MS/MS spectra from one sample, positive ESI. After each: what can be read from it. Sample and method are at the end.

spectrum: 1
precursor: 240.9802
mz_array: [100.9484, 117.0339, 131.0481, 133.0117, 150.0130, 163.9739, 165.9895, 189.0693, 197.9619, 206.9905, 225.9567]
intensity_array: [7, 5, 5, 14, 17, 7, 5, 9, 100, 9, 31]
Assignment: Fragments: 133.0117 C8H5S+, 131.0481 C9H7O+, 117.0339 C8H5O+. [M+H]+ of C10H8OS3, probably Anethole trithione, COc1ccc(-c2cc(=S)ss2)cc1. Confidence 0.84.
Ranked candidates for C10H8OS3 [M+H]+: Anethole trithione, COc1ccc(-c2cc(=S)ss2)cc1: 84% | something else: 16%

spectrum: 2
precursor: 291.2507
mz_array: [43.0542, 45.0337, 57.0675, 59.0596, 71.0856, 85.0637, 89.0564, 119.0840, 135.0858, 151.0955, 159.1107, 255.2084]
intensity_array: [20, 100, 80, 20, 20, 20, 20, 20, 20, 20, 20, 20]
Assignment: Peaks explained: 71.0856 C5H11+, 45.0337 C2H5O+, 43.0542 C3H7+. Tentatively 2-[2-(2-decoxyethoxy)ethoxy]ethanol, CCCCCCCCCCOCCOCCOCCO or a related isomer (C16H34O4, [M+H]+). Likely class: Organooxygen compounds. Confidence 0.65.
Ranked candidates for C16H34O4 [M+H]+: 2-[2-(2-decoxyethoxy)ethoxy]ethanol, CCCCCCCCCCOCCOCCOCCO: 65% | something else: 35%

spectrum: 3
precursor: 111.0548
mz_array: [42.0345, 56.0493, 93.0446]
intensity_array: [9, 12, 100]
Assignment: Mass differences fit H2O to 93.0446. Assigned ions: 93.0446 C5H5N2+, 56.0493 C3H6N+, 42.0345 C2H4N+. Ion C5H7N2O+, likely [M+H]+ of C5H6N2O; structure open. Confidence 0.83.
